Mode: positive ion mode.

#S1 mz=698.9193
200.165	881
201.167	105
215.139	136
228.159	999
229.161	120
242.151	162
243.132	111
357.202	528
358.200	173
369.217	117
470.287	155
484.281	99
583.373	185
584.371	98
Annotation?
Not annotated. RT 7.8 min.

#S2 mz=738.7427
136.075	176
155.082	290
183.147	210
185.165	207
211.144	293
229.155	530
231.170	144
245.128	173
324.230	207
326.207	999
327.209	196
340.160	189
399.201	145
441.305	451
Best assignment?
Not annotated. RT 4.7 min.

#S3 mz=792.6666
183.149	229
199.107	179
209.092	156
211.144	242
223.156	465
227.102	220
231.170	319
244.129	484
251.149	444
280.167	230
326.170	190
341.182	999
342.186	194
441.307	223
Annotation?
Not annotated. RT 4.8 min.

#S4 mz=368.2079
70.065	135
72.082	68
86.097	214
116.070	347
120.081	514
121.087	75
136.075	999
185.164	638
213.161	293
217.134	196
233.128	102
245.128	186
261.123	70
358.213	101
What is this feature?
Fragments with one fitting formula: 120.081 C8H10N+, 116.070 C5H10NO2+, 86.097 C5H12N+, 70.065 C4H8N+. Commonly read as 120.081 (phenylalanine immonium), 86.097 (leucine or isoleucine immonium), though other structures fit. RT 4.4 min.

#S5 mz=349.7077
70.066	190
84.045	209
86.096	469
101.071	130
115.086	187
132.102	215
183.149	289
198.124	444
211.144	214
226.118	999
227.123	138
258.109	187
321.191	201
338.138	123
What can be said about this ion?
Fragments with one fitting formula: 132.102 C6H14NO2+, 115.086 C5H11N2O+, 101.071 C4H9N2O+, 86.096 C5H12N+, 84.045 C4H6NO+, 70.066 C4H8N+. Commonly read as 86.096 (leucine or isoleucine immonium), 84.045 (glutamate or glutamine fragment), 70.066 (proline immonium), though other structures fit. RT 3.8 min.

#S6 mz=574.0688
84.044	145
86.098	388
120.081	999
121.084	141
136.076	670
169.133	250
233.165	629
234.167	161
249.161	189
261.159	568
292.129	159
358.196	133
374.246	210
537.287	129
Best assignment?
Fragments with one fitting formula: 136.076 C8H10NO+, 120.081 C8H10N+, 84.044 C4H6NO+. Commonly read as 136.076 (tyrosine immonium), 120.081 (phenylalanine immonium), though other structures fit. RT 5.3 min.

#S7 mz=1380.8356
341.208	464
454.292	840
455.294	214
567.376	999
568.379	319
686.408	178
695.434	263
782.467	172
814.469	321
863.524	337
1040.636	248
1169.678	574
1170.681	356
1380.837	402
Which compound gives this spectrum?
Ion formula C65H114N13O19+; adduct and structure open. Likely class: Peptidomimetics. RT 8.2 min.

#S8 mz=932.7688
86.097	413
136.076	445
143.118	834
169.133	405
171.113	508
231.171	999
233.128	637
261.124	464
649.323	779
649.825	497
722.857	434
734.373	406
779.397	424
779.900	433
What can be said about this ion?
Fragments with one fitting formula: 143.118 C7H15N2O+, 136.076 C8H10NO+. Commonly read as 136.076 (tyrosine immonium), though other structures fit. RT 5.3 min.

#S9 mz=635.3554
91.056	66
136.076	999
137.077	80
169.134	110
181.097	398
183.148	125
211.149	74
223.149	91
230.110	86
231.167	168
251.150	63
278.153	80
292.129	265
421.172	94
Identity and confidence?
Fragments with one fitting formula: 169.134 C9H17N2O+, 136.076 C8H10NO+. Commonly read as 136.076 (tyrosine immonium), though other structures fit. RT 4.9 min.

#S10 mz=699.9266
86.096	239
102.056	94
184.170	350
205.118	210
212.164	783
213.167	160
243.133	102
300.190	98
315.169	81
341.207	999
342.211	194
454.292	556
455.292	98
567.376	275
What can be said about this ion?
Fragments with one fitting formula: 86.096 C5H12N+. Commonly read as 86.096 (leucine or isoleucine immonium), though other structures fit. RT 7.3 min.

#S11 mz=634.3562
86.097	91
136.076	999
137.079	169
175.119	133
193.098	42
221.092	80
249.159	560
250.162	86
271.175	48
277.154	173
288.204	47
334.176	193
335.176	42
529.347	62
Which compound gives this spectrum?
Fragments with one fitting formula: 136.076 C8H10NO+, 86.097 C5H12N+. Commonly read as 136.076 (tyrosine immonium), though other structures fit. RT 4.6 min.

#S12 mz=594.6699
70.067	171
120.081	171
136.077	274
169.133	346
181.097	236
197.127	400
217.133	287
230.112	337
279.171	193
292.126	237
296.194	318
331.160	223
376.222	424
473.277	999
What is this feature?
Fragments with one fitting formula: 120.081 C8H10N+. Commonly read as 120.081 (phenylalanine immonium), though other structures fit. RT 4.8 min.

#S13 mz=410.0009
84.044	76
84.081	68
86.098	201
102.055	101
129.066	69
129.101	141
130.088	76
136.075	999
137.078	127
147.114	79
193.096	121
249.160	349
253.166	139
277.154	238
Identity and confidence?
Fragments with one fitting formula: 102.055 C4H8NO2+, 84.081 C5H10N+, 84.044 C4H6NO+. RT 4.4 min.

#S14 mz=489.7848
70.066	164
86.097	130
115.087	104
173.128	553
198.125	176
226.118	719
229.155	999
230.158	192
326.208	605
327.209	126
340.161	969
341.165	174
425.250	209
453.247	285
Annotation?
Fragments with one fitting formula: 115.087 C5H11N2O+, 86.097 C5H12N+, 70.066 C4H8N+. Commonly read as 70.066 (proline immonium), though other structures fit. RT 4.2 min.

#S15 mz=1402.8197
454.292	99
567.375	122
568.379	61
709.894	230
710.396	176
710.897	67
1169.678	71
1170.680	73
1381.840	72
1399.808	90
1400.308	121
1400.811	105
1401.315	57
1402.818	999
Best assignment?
Ion formula C65H113N13NaO19+; adduct and structure open. Another ion of the same compound would help confirm this. RT 8.2 min.

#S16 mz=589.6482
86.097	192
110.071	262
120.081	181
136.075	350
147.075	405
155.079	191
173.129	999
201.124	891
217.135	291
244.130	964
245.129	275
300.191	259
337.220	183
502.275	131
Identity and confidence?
Fragments with one fitting formula: 147.075 C5H11N2O3+, 120.081 C8H10N+, 86.097 C5H12N+. Commonly read as 120.081 (phenylalanine immonium), 86.097 (leucine or isoleucine immonium), though other structures fit. RT 4.4 min.

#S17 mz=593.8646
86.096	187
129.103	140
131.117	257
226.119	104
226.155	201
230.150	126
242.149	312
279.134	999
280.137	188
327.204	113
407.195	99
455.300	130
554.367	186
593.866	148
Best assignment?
Fragments with one fitting formula: 129.103 C6H13N2O+, 86.096 C5H12N+. Commonly read as 86.096 (leucine or isoleucine immonium), though other structures fit. RT 3.5 min.

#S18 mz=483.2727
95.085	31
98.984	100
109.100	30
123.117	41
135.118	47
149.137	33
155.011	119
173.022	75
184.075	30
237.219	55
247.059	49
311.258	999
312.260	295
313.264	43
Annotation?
Tentatively the lipid LPG 16:1 (C22H43O9P, [M+H]+). RT 6.7 min.
Peak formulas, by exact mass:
  m/z 311.258 C19H35O3+
  m/z 155.011 C3H8O5P+
  m/z 123.117 C9H15+
  m/z 98.984 H4O4P+

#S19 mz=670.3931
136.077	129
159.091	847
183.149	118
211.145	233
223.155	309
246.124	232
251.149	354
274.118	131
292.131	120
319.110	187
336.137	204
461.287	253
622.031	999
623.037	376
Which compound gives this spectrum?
Fragments with one fitting formula: 159.091 C10H11N2+. Commonly read as 159.091 (tryptophan immonium), though other structures fit. RT 5.0 min.

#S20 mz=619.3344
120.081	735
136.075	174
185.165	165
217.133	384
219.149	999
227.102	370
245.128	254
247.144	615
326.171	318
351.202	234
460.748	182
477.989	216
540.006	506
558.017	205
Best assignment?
Fragments with one fitting formula: 120.081 C8H10N+. Commonly read as 120.081 (phenylalanine immonium), though other structures fit. RT 4.5 min.

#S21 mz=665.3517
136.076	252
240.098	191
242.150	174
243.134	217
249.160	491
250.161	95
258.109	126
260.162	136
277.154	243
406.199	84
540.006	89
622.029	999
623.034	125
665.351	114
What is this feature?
Ion C31H49N6O10+, likely [M+H]+ of C31H48N6O10; structure open. Likely class: Carboxylic acids and derivatives. RT 3.8 min.
Peak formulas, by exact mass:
  m/z 665.351 C31H49N6O10+ precursor
  m/z 277.154 C15H21N2O3+
  m/z 258.109 C10H16N3O5+
  m/z 249.160 C14H21N2O2+
  m/z 242.150 C11H20N3O3+
  m/z 240.098 C10H14N3O4+
  m/z 136.076 C8H10NO+
Candidates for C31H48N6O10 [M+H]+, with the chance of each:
  CC(C)CC(NC(=O)C(CCC(N)=O)NC(=O)C(CCC(=O)O)NC(=O)C(CC(C)C)NC(=O)C(N)Cc1ccc(O)cc1)C(=O)O (in silico): 0.07
  CCC(C)C(NC(=O)C(CCC(N)=O)NC(=O)C(CCC(=O)O)NC(=O)C(CC(C)C)NC(=O)C(N)Cc1ccc(O)cc1)C(=O)O (in silico): 0.04
  CCC(C)C(NC(=O)C(N)Cc1ccc(O)cc1)C(=O)NC(CCC(=O)O)C(=O)NC(CCC(N)=O)C(=O)NC(CC(C)C)C(=O)O (in silico): 0.03
  something else: 0.86

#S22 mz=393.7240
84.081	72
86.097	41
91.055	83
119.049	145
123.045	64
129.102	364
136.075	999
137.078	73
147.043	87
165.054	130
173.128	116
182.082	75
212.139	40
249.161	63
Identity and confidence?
Fragments with one fitting formula: 129.102 C6H13N2O+, 123.045 C7H7O2+, 91.055 C7H7+, 84.081 C5H10N+. RT 3.4 min.

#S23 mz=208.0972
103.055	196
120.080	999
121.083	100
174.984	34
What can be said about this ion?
[M+H]+ of C11H13NO3, probably N-acetylphenylalanine, CC(=O)NC(Cc1ccccc1)C(=O)O. Likely class: Carboxylic acids and derivatives. RT 3.4 min.
Peak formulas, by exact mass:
  m/z 120.080 C8H10N+ phenylalanine immonium
  m/z 103.055 C8H7+
Candidates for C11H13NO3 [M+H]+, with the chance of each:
  N-acetylphenylalanine, CC(=O)NC(Cc1ccccc1)C(=O)O: 0.90
  something else: 0.10

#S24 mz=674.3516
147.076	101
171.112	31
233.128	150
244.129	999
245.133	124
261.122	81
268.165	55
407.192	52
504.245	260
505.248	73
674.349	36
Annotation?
Tentatively CC(N)C(=O)NC(C(=O)N1CCCC1C(=O)NC(Cc1ccc(O)cc1)C(=O)N1CCCC1C(=O)NC(CCC(N)=O)C(=O)O)C(C)C or a related isomer (C32H47N7O9, [M+H]+). RT 3.2 min.
Peak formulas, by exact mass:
  m/z 674.349 C32H48N7O9+ precursor
  m/z 504.245 C24H34N5O7+
  m/z 407.192 C19H27N4O6+
  m/z 268.165 C13H22N3O3+
  m/z 261.122 C14H17N2O3+
  m/z 233.128 C13H17N2O2+
  m/z 147.076 C5H11N2O3+
Candidates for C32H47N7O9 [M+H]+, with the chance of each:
  CC(N)C(=O)NC(C(=O)N1CCCC1C(=O)NC(Cc1ccc(O)cc1)C(=O)N1CCCC1C(=O)NC(CCC(N)=O)C(=O)O)C(C)C: 0.51
  something else: 0.49

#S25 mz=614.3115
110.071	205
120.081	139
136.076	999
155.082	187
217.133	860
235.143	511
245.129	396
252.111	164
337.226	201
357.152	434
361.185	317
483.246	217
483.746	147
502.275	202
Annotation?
Fragments with one fitting formula: 136.076 C8H10NO+, 120.081 C8H10N+. Commonly read as 136.076 (tyrosine immonium), though other structures fit. RT 3.9 min.

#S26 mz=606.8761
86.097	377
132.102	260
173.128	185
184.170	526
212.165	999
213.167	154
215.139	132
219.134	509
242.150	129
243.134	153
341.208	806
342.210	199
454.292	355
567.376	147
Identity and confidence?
Fragments with one fitting formula: 132.102 C6H14NO2+, 86.097 C5H12N+. Commonly read as 86.097 (leucine or isoleucine immonium), though other structures fit. RT 6.9 min.

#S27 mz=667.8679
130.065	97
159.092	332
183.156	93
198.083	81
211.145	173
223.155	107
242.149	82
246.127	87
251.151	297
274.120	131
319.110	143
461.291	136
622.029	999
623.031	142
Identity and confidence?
Fragments with one fitting formula: 130.065 C9H8N+. RT 5.0 min.

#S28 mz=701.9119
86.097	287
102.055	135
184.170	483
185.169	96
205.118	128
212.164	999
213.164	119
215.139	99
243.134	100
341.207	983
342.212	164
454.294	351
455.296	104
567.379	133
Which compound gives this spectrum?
Fragments with one fitting formula: 102.055 C4H8NO2+, 86.097 C5H12N+. Commonly read as 86.097 (leucine or isoleucine immonium), though other structures fit. RT 8.2 min.

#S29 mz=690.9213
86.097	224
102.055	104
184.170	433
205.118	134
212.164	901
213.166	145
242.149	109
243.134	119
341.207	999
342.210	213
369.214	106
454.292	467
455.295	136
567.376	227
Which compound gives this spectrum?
Fragments with one fitting formula: 102.055 C4H8NO2+, 86.097 C5H12N+. Commonly read as 86.097 (leucine or isoleucine immonium), though other structures fit. RT 8.2 min.

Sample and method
Source given for the study: food fermentation metagenome
Acquired on: maXis
Preparation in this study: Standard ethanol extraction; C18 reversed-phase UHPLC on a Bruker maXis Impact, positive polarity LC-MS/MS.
Extract: ethanol
Material: washed cheese
Method: C18 RP-UHPLC, positive, maXis Impact
Food category: Cheese_cow_soft_not_bloomy
Data set: GFOP - Food - Plate7 cheese
Repository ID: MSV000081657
